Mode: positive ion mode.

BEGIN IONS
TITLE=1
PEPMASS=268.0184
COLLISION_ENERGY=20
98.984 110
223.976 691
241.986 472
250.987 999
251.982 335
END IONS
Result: Likely inorganic or metal-containing ion. tR 2043 s.

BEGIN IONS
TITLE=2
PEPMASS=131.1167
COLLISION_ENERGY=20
69.069 229 C5H9+ (CH6N2O lost)
86.096 999 C5H12N+ (CH3NO lost)
131.119 304 C6H15N2O+ precursor
END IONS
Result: Ion C6H15N2O+, likely [M+H]+ of C6H14N2O; structure open. This scan alone may not settle the call. tR 2045 s.

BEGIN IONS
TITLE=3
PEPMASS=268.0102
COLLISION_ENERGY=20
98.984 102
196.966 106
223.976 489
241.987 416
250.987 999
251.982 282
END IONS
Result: Likely inorganic or metal-containing ion. tR 2047 s.

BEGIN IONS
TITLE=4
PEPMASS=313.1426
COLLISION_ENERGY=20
91.054 999 C7H7+
149.024 304 C8H5O3+ (C11H16O lost)
311.201 242
END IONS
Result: Tentatively Benzyl butyl phthalate, CCCCOC(=O)c1ccccc1C(=O)OCc1ccccc1 or a related isomer (C19H20O4, [M+H]+). Likely class: Benzene and substituted derivatives. tR 2052 s.
Chance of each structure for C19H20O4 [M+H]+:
- Benzyl butyl phthalate, CCCCOC(=O)c1ccccc1C(=O)OCc1ccccc1 0.58
- something else 0.42

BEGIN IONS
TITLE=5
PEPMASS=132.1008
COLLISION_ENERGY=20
86.096 999 C5H12N+ (CH2O2 lost)
89.070 218
END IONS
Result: Ion C6H14NO2+, likely [M+H]+ of C6H13NO2; structure open. Likely class: Carboxylic acids and derivatives. tR 2056 s.
Chance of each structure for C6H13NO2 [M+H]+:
- Leucine, CC(C)CC(N)C(=O)O 0.13
- Isoleucine, CCC(C)C(N)C(=O)O 0.07
- something else 0.80

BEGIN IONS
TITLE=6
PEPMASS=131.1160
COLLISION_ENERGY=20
84.080 154 C5H10N+ (CH5NO lost)
86.096 999 C5H12N+ (CH3NO lost)
131.118 180 C6H15N2O+ precursor
END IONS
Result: Ion C6H15N2O+, likely [M+H]+ of C6H14N2O; structure open. Likely class: Carboxylic acids and derivatives. tR 2058 s.
Chance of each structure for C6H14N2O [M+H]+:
- 2-(ethylamino)butanamide, CCNC(CC)C(N)=O 0.05
- 2-[ethyl(methyl)amino]propanamide, CCN(C)C(C)C(N)=O 0.05
- isoleucinamide, CCC(C)C(N)C(N)=O 0.05
- CC(C)CC(N)C(N)=O 0.05
- something else 0.80

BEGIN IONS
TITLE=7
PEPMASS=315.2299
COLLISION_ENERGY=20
91.054 999 C7H7+
149.023 233
315.232 370 C21H31O2+ precursor
END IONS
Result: Tentative composition C21H31O2+. This scan alone may not settle the call. tR 2065 s.

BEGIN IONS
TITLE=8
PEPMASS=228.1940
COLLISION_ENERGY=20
95.085 999 C7H11+ (C6H15NO2 lost)
109.102 431 C8H13+ (C5H13NO2 lost)
END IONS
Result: The ion is C13H26NO2+. tR 2066 s.

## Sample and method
Species: Homo sapiens
Instrument: Bruker Impact II QqTOF
Study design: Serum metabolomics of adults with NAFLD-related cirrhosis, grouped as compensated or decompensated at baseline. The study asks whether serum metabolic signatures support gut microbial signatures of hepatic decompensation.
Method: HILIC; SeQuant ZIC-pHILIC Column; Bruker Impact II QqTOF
Material: serum
Clinical group: compensated NAFLD-related cirrhosis
Sample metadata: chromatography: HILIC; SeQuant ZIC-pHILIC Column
Title: Cirrhosis-related metabolomics study
